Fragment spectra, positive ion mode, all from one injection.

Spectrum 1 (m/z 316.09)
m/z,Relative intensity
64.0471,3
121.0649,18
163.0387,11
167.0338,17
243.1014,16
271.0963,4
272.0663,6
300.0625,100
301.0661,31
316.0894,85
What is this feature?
Ion C17H15O6+, likely [M+H]+ of C17H14O6; structure open. Likely class: Flavonoids. What was isolated is the M+1 isotope of that ion. Retention 4.4 min.

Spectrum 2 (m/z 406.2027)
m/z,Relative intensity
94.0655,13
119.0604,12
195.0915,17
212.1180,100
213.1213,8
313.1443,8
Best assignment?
Fragments with one fitting formula: 119.0604 C7H7N2+, 94.0655 C6H8N+. Retention 4.2 min.

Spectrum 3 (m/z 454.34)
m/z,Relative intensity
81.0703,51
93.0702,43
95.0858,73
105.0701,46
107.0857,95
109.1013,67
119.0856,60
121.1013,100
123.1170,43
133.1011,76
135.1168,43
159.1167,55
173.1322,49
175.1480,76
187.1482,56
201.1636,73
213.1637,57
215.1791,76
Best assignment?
The ion is C30H45O3+. What was isolated is the M+1 isotope of that ion. Retention 4.4 min.

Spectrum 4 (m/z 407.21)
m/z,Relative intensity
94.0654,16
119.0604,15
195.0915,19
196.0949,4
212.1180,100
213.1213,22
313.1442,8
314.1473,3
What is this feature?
Fragments with one fitting formula: 119.0604 C7H7N2+, 94.0654 C6H8N+. Retention 4.2 min.

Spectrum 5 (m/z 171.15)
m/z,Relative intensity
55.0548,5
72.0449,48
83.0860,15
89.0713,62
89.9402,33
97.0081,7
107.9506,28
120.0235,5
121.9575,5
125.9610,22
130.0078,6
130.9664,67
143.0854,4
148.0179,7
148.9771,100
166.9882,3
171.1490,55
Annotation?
Fragments with one fitting formula: 89.0713 C3H9N2O+, 83.0860 C6H11+, 72.0449 C3H6NO+. Retention 4.4 min.

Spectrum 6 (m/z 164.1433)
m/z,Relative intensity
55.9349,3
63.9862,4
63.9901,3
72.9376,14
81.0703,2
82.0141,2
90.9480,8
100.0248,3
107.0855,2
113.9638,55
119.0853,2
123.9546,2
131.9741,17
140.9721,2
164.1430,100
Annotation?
Reads as inorganic or metal-containing ion. Retention 4.2 min.

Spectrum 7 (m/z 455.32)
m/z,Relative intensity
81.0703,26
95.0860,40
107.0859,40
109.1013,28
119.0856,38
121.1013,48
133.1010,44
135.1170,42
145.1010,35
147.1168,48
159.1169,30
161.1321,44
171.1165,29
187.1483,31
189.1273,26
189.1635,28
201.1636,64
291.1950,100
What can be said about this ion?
Fragments with one fitting formula: 161.1321 C12H17+, 147.1168 C11H15+, 119.0856 C9H11+, 107.0859 C8H11+, 95.0860 C7H11+. Retention 4.3 min.

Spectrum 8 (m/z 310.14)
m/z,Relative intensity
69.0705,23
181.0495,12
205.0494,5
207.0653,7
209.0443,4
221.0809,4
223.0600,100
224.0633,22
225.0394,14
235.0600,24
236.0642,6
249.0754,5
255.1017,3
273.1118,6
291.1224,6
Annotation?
Fragments with one fitting formula: 69.0705 C5H9+. Retention 4.3 min.

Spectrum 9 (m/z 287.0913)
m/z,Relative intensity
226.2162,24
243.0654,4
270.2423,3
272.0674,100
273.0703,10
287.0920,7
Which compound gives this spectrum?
Not annotated. Retention 4.1 min.

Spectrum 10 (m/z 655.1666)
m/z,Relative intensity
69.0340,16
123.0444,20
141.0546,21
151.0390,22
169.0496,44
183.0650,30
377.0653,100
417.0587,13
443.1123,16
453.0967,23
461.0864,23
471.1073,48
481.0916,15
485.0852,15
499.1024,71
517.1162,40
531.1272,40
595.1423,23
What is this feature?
Fragments with one fitting formula: 123.0444 C7H7O2+, 69.0340 C4H5O+. Retention 4.3 min.

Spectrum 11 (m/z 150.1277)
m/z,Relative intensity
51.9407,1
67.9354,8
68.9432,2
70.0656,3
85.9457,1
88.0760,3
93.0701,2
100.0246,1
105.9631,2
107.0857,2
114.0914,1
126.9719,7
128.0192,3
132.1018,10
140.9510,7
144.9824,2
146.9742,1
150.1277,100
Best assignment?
Fragments with one fitting formula: 107.0857 C8H11+, 93.0701 C7H9+, 70.0656 C4H8N+. Commonly read as 70.0656 (proline immonium), though other structures fit. Retention 4.1 min.

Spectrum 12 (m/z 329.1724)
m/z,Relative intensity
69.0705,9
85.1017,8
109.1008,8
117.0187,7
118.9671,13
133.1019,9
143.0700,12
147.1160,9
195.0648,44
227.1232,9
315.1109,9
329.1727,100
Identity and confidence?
Fragments with one fitting formula: 117.0187 C4H5O4+, 109.1008 C8H13+, 85.1017 C6H13+, 69.0705 C5H9+. Retention 4.3 min.

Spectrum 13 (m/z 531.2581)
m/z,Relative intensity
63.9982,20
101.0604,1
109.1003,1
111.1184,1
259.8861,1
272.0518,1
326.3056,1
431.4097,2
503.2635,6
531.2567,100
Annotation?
Fragments with one fitting formula: 101.0604 C5H9O2+. Retention 4.2 min.

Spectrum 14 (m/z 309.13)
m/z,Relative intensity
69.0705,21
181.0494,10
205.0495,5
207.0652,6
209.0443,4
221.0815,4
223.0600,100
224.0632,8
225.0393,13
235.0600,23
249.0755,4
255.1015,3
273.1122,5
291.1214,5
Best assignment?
Fragments with one fitting formula: 69.0705 C5H9+. Retention 4.3 min.

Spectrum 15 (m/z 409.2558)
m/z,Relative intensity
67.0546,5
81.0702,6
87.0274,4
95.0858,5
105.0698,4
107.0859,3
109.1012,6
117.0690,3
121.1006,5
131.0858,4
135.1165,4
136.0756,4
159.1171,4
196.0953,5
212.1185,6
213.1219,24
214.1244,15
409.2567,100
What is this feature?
Fragments with one fitting formula: 109.1012 C8H13+, 105.0698 C8H9+, 95.0858 C7H11+, 81.0702 C6H9+, 67.0546 C5H7+. Retention 4.2 min.

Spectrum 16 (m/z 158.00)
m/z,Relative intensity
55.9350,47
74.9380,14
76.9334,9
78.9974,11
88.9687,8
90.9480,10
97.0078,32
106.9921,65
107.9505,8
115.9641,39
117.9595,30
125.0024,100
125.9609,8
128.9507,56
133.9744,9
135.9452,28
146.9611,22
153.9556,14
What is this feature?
Reads as inorganic or metal-containing ion. Retention 4.2 min.

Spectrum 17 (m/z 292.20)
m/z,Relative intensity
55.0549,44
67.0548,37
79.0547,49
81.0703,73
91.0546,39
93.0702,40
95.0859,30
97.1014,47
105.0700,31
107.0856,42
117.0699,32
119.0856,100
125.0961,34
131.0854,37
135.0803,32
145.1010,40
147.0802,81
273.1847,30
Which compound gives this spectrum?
Best ion formula, uncertain: C18H27O3+. What was isolated is the M+1 isotope of that ion. Retention 4.1 min.

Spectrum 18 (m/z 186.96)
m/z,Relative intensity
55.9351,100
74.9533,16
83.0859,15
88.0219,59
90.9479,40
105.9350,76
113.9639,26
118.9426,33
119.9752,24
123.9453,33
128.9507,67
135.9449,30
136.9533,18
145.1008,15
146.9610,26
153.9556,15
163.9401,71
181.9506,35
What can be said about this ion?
Reads as inorganic or metal-containing ion. Retention 4.4 min.

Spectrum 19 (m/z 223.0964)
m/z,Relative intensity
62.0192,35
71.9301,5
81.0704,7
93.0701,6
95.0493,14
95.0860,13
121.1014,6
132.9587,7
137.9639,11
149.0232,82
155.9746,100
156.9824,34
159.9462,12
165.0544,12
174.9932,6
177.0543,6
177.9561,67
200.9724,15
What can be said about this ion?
Fragments with one fitting formula: 95.0860 C7H11+, 95.0493 C6H7O+, 93.0701 C7H9+, 81.0704 C6H9+. Retention 4.2 min.

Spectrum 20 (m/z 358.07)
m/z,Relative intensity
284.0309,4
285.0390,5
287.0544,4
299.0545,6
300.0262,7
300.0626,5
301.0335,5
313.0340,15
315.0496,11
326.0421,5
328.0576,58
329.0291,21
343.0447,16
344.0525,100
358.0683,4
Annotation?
Probably not a sample metabolite as such: iron adduct ion, FeC14H22O7+. Retention 4.3 min.

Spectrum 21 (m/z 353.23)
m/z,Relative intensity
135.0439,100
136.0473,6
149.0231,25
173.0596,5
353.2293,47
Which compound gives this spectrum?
Unassigned. Retention 4.2 min.

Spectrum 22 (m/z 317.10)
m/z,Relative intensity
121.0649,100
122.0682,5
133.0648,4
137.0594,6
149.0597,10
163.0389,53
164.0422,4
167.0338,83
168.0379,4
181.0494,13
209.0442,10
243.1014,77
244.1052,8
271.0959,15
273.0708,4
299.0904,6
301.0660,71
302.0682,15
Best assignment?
Fragments with one fitting formula: 121.0649 C8H9O+. Retention 4.3 min.

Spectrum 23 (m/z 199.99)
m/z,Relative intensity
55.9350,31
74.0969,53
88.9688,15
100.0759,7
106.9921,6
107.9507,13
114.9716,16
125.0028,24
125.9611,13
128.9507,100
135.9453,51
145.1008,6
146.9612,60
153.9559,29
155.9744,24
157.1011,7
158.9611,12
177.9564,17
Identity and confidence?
Probably not a sample metabolite as such: iron adduct ion, FeC4H13O3Cl+. Retention 4.2 min.

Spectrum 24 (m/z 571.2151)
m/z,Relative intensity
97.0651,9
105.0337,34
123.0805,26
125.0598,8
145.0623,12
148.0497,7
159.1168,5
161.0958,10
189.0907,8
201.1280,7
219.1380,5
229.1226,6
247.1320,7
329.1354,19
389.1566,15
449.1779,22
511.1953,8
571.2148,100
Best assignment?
Fragments with one fitting formula: 159.1168 C12H15+, 125.0598 C7H9O2+, 97.0651 C6H9O+. Retention 4.5 min.

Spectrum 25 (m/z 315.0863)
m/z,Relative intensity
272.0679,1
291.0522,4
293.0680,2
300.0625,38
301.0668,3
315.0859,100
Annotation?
Not annotated. Retention 4.4 min.

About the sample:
Organism: Euphorbiaceae
MS platform: Q-Exactive Plus
Preparation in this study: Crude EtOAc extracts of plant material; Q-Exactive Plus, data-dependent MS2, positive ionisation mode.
Sample: material: plant crude extract; method: Q-Exactive Plus, ddMS2, positive mode; setting: New Caledonia; extract: ethyl acetate
Project: New Caledonian Euphorbiaceae part1
